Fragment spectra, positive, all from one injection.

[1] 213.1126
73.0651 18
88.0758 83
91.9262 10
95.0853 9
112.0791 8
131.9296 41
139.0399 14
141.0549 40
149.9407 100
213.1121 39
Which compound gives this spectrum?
Ion formula C11H17O4+; adduct and structure open. A better scan would help confirm this. tR 311 s.

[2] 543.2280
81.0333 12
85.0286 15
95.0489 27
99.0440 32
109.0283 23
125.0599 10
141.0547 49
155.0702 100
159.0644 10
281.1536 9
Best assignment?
Small ions: 155.0702 C8H11O3+, 141.0547 C7H9O3+, 125.0599 C7H9O2+, 109.0283 C6H5O2+, 99.0440 C5H7O2+, 95.0489 C6H7O+, 85.0286 C4H5O2+, 81.0333 C5H5O+. Formula: undetermined. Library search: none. tR 316 s.

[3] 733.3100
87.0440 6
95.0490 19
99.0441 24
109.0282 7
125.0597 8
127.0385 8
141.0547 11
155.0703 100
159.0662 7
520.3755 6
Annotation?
Small ions: 155.0703 C8H11O3+, 141.0547 C7H9O3+, 125.0597 C7H9O2+, 109.0282 C6H5O2+, 99.0441 C5H7O2+, 95.0490 C6H7O+, 87.0440 C4H7O2+. Formula: undetermined. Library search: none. tR 323 s.

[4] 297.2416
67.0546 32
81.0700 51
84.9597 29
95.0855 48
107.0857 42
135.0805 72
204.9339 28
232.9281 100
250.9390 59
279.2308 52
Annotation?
Ion formula C18H33O3+; adduct and structure open. Estimated probability 0.98. tR 328 s.
Assigned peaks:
m/z 279.2308 C18H31O2+ (loss of H2O)
m/z 135.0805 C9H11O+
m/z 107.0857 C8H11+
m/z 95.0855 C7H11+
m/z 81.0700 C6H9+
m/z 67.0546 C5H7+

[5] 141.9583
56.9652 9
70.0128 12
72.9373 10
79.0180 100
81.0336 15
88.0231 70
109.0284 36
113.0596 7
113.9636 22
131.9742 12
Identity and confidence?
Reads as inorganic or metal-containing ion. Estimated probability 0.80. tR 329 s.

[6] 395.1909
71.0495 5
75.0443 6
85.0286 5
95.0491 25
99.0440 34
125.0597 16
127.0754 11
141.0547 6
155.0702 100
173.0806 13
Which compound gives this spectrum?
C17H31O10+; most likely C17H30O10 as [M+H]+. No structure assigned. Estimated probability 0.80. tR 337 s.
Possible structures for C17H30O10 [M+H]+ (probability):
COCC1OC(OC2C3COC(O3)C(OC)C2OC)C(OC)C(OC)C1O (in silico): 0.10
COCC1OC(OC2C3COC(O3)C(O)C2OC)C(OC)C(OC)C1OC (in silico): 0.03
COCC1OC(OC2C=C(OC)C(O)OC2CO)C(OC)C(OC)C1OC: 0.03
COCC1OC(OC2C3COC(O3)C(OC)C2OC)C(O)C(OC)C1OC (in silico): 0.03
other: 0.81
Assigned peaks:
m/z 173.0806 C8H13O4+
m/z 155.0702 C8H11O3+
m/z 141.0547 C7H9O3+
m/z 127.0754 C7H11O2+
m/z 125.0597 C7H9O2+
m/z 99.0440 C5H7O2+
m/z 95.0491 C6H7O+
m/z 85.0286 C4H5O2+
m/z 75.0443 C3H7O2+
m/z 71.0495 C4H7O+

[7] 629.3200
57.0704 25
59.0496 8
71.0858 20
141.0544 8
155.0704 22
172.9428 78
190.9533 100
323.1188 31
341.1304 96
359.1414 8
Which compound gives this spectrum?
Small ions: 155.0704 C8H11O3+, 141.0544 C7H9O3+, 71.0858 C5H11+, 59.0496 C3H7O+, 57.0704 C4H9+. Formula: undetermined. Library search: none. tR 343 s.

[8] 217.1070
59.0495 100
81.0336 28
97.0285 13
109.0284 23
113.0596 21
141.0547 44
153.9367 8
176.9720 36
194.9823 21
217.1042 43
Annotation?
Best ion formula, uncertain: C10H17O5+. Estimated probability 0.64. tR 350 s.
Possible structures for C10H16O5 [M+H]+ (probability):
COC1OC2(CC2O)C2OC(C)(C)OC12: 0.25
COC1C(C2CO2)OC2OC(C)(C)OC21: 0.06
other: 0.69
Assigned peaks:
m/z 141.0547 C7H9O3+ (loss of C3H8O2)
m/z 113.0596 C6H9O2+
m/z 109.0284 C6H5O2+
m/z 97.0285 C5H5O2+
m/z 81.0336 C5H5O+
m/z 59.0495 C3H7O+

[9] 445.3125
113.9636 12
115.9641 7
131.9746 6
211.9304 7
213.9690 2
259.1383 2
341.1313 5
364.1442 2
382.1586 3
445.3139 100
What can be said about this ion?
Ion formula C22H46NaO7+; adduct and structure open. Another ion of the same compound would help confirm this. tR 353 s.

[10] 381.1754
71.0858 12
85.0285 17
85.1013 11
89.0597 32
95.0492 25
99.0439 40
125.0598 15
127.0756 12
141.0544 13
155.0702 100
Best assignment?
C16H29O10+; most likely C16H28O10 as [M+H]+. No structure assigned. Estimated probability 0.84. tR 360 s.
Assigned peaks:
m/z 155.0702 C8H11O3+
m/z 141.0544 C7H9O3+
m/z 127.0756 C7H11O2+
m/z 125.0598 C7H9O2+
m/z 99.0439 C5H7O2+
m/z 95.0492 C6H7O+
m/z 89.0597 C4H9O2+
m/z 85.1013 C6H13+
m/z 85.0285 C4H5O2+
m/z 71.0858 C5H11+

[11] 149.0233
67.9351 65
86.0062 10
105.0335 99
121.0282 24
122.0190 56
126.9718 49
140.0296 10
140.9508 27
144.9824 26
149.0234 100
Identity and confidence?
Best ion formula, uncertain: C8H5O3+. A better scan would help confirm this. tR 361 s.

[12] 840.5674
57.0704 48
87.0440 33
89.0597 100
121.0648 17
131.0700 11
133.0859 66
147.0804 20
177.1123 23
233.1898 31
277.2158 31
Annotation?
C42H82NO15+; most likely C42H78O15 as [M+NH4]+. No structure assigned. Estimated probability 0.72. tR 378 s.
Possible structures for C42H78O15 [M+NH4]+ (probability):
Triton X-100.14, CC(C)(C)CC(C)(C)c1ccc(OCCOCCOCCOCCOCCOCCOCCOCCOCCOCCOCCOCCOCCOCCO)cc1: 0.30
CCCCCCCCc1ccc(OCCOCCOCCOCCOCCOCCOCCOCCOCCOCCOCCOCCOCCOCCO)cc1: 0.15
other: 0.55
Assigned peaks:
m/z 277.2158 C18H29O2+
m/z 233.1898 C16H25O+
m/z 177.1123 C8H17O4+
m/z 147.0804 C10H11O+
m/z 133.0859 C6H13O3+
m/z 131.0700 C6H11O3+
m/z 121.0648 C8H9O+
m/z 89.0597 C4H9O2+
m/z 87.0440 C4H7O2+
m/z 57.0704 C4H9+

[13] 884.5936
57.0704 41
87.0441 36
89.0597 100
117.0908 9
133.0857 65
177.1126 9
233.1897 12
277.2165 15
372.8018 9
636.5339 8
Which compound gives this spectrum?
[M+NH4]+ of C44H82O16; best candidate, uncertain: CC(C)(C)CC(C)(C)c1ccc(OCCOCCOCCOCCOCCOCCOCCOCCOCCOCCOCCOCCOCCOCCOCCO)cc1. Class: Benzene and substituted derivatives. Estimated probability 0.62. tR 378 s.
Possible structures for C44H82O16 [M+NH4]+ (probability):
CC(C)(C)CC(C)(C)c1ccc(OCCOCCOCCOCCOCCOCCOCCOCCOCCOCCOCCOCCOCCOCCOCCO)cc1: 0.62
other: 0.38
Assigned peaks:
m/z 277.2165 C18H29O2+
m/z 233.1897 C16H25O+
m/z 177.1126 C8H17O4+
m/z 133.0857 C6H13O3+
m/z 117.0908 C6H13O2+
m/z 89.0597 C4H9O2+
m/z 87.0441 C4H7O2+
m/z 57.0704 C4H9+

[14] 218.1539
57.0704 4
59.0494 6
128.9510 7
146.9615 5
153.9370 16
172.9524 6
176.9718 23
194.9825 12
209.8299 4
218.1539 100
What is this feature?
Reads as inorganic or metal-containing ion. Estimated probability 0.80. tR 383 s.

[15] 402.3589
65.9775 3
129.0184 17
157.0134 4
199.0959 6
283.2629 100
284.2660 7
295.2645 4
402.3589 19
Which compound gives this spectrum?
Best ion formula, uncertain: C23H48NO4+. Estimated probability 0.76. tR 384 s.
Possible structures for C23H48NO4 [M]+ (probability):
2-hexadecanoyloxyethyl-bis(2-hydroxyethyl)-methylazanium, CCCCCCCCCCCCCCCC(=O)OCC[N+](C)(CCO)CCO: 0.30
other: 0.70
Assigned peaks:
m/z 402.3589 C23H48NO4+ (precursor)
m/z 283.2629 C18H35O2+

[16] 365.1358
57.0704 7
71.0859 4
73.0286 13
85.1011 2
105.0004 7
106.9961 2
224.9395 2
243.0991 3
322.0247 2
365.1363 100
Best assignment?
Best ion formula, uncertain: C20H22NaO5+. Estimated probability 0.57. tR 387 s.
Assigned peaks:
m/z 365.1363 C20H22NaO5+ (precursor)
m/z 243.0991 C13H16NaO3+
m/z 85.1011 C6H13+
m/z 73.0286 C3H5O2+
m/z 71.0859 C5H11+
m/z 57.0704 C4H9+

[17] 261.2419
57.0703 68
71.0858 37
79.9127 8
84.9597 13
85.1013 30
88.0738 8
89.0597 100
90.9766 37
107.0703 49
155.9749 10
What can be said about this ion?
[M+H]+ of C15H32O3; probably 2-(2-undecoxyethoxy)ethanol, CCCCCCCCCCCOCCOCCO or a near isomer. Estimated probability 0.73. tR 397 s.
Possible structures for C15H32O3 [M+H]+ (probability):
2-(2-undecoxyethoxy)ethanol, CCCCCCCCCCCOCCOCCO: 0.73
other: 0.27
Assigned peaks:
m/z 107.0703 C4H11O3+
m/z 85.1013 C6H13+
m/z 71.0858 C5H11+
m/z 57.0703 C4H9+

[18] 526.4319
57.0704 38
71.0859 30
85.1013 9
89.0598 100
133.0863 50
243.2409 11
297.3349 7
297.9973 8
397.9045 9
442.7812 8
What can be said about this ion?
Tentatively CCCCCCCCCCCCCOCCOCCOCCOCCOCCOCCOCCO or a related isomer (C27H56O8, [M+NH4]+). Estimated probability 0.66. tR 408 s.
Possible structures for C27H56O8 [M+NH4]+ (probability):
CCCCCCCCCCCCCOCCOCCOCCOCCOCCOCCOCCO: 0.66
CC(C)CCCCCCCCCCOCCOCCOCCOCCOCCOCCOCCO: 0.04
other: 0.30
Assigned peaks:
m/z 85.1013 C6H13+
m/z 71.0859 C5H11+
m/z 57.0704 C4H9+

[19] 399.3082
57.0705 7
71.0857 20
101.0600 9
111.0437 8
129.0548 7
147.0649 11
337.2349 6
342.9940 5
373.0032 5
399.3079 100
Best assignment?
Best ion formula, uncertain: C21H44NaO5+. Another ion of the same compound would help confirm this. Estimated probability 0.52. tR 421 s.
Assigned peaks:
m/z 399.3079 C21H44NaO5+ (precursor)
m/z 147.0649 C6H11O4+
m/z 129.0548 C6H9O3+
m/z 111.0437 C6H7O2+
m/z 101.0600 C5H9O2+
m/z 71.0857 C5H11+
m/z 57.0705 C4H9+

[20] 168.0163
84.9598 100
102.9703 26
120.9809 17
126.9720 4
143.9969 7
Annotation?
Reads as inorganic or metal-containing ion. Estimated probability 0.80. tR 428 s.

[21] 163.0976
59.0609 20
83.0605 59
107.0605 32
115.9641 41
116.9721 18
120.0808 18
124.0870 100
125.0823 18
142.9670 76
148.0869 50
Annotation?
Best ion formula, uncertain: C8H11N4+. Estimated probability 0.73. tR 436 s.
Assigned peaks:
m/z 125.0823 C5H9N4+ (loss of C3H2)
m/z 124.0870 C6H10N3+ (loss of C2HN)
m/z 107.0605 C6H7N2+ (loss of C2H4N2)
m/z 83.0605 C4H7N2+ (loss of C4H4N2)
m/z 59.0609 C2H7N2+

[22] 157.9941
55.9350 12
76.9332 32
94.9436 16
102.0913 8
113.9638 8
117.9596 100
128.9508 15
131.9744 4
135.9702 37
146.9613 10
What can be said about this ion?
Reads as inorganic or metal-containing ion. Estimated probability 0.80. tR 440 s.

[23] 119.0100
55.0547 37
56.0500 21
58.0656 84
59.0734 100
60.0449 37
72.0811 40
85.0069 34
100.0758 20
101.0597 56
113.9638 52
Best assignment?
Formula: undetermined. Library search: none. tR 447 s.

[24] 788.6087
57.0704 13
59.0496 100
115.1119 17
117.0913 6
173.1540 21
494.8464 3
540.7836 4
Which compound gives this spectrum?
C40H86NO13+; most likely C40H82O13 as [M+NH4]+. No structure assigned. Class: Organooxygen compounds. Estimated probability 0.87. tR 454 s.
Possible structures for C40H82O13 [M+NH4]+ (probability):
CCCCOCC(C)OCC(C)OCC(C)OCC(C)OCC(C)OCC(C)OCC(C)OCC(C)OCC(C)OCC(C)OCC(C)OCC(C)O: 0.40
CCCCOC(C)COC(C)COC(C)COC(C)COC(C)COC(C)COC(C)COC(C)COC(C)COC(C)COC(C)COC(C)CO: 0.26
other: 0.34
Assigned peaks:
m/z 173.1540 C10H21O2+
m/z 117.0913 C6H13O2+
m/z 115.1119 C7H15O+
m/z 59.0496 C3H7O+
m/z 57.0704 C4H9+

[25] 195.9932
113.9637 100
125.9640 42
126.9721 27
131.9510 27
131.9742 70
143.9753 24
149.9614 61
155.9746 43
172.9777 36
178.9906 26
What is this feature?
Reads as inorganic or metal-containing ion. Estimated probability 0.80. tR 455 s.

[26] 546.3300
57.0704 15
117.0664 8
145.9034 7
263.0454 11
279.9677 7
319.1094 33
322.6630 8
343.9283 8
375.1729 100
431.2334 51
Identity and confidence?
Small ions: 57.0704 C4H9+. Formula: undetermined. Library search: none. tR 456 s.

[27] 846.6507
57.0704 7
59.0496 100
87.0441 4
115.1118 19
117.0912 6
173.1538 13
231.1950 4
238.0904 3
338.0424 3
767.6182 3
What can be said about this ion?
Small ions: 173.1538 C10H21O2+, 117.0912 C6H13O2+, 115.1118 C7H15O+, 59.0496 C3H7O+, 57.0704 C4H9+. Formula: undetermined. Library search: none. tR 468 s.

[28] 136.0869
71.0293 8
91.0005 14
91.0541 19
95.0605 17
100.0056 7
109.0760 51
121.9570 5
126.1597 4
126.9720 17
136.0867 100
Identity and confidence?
Ion formula C7H10N3+; adduct and structure open. A better scan would help confirm this. Estimated probability 0.98. tR 473 s.
Assigned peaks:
m/z 136.0867 C7H10N3+ (precursor)
m/z 109.0760 C6H9N2+ (loss of HCN)
m/z 95.0605 C5H7N2+ (loss of C2H3N)

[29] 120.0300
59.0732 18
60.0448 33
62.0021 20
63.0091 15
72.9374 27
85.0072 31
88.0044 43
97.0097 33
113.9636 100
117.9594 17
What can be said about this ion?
Losses from the precursor: CH4O to 88.0044. Small ions: 60.0448 C2H6NO+. Formula: undetermined. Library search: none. tR 477 s.

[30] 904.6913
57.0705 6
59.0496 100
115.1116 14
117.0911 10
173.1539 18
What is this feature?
Best ion formula, uncertain: C46H98NO15+. Estimated probability 0.59. tR 482 s.
Possible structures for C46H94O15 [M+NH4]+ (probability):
CCCCOCC(C)OCC(C)OCC(C)OCC(C)OCC(C)OCC(C)OCC(C)OCC(C)OCC(C)OCC(C)OCC(C)OCC(C)OCC(C)OCC(C)O: 0.30
CCCCOC(C)COC(C)COC(C)COC(C)COC(C)COC(C)COC(C)COC(C)COC(C)COC(C)COC(C)COC(C)COC(C)COC(C)CO: 0.16
other: 0.54
Assigned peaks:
m/z 173.1539 C10H21O2+
m/z 117.0911 C6H13O2+
m/z 115.1116 C7H15O+
m/z 59.0496 C3H7O+
m/z 57.0705 C4H9+

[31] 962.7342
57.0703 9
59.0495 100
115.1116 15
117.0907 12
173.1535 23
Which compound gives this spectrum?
Small ions: 173.1535 C10H21O2+, 115.1116 C7H15O+, 59.0495 C3H7O+, 57.0703 C4H9+. Formula: undetermined. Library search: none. tR 497 s.

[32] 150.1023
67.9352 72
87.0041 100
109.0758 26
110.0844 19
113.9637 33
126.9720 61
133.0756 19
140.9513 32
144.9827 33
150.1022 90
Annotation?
Best ion formula, uncertain: C8H12N3+. The call may need more than this one scan. Much of the strong signal is not assigned to this ion. tR 502 s.

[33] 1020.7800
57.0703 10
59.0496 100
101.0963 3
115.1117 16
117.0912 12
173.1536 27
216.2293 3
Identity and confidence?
Small ions: 173.1536 C10H21O2+, 117.0912 C6H13O2+, 115.1117 C7H15O+, 59.0496 C3H7O+, 57.0703 C4H9+. Formula: undetermined. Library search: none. tR 508 s.

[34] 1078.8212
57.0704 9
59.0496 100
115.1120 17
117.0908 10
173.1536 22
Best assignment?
Small ions: 173.1536 C10H21O2+, 117.0908 C6H13O2+, 115.1120 C7H15O+, 59.0496 C3H7O+, 57.0704 C4H9+. Formula: undetermined. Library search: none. tR 520 s.

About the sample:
Sample origin: Homo sapiens
Acquired on: Q Exactive
Preparation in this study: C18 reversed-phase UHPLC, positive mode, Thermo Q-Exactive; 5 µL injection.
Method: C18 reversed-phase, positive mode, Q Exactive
Time: 19:00
Project: SEED - - part 1 Jan 2018
Accession: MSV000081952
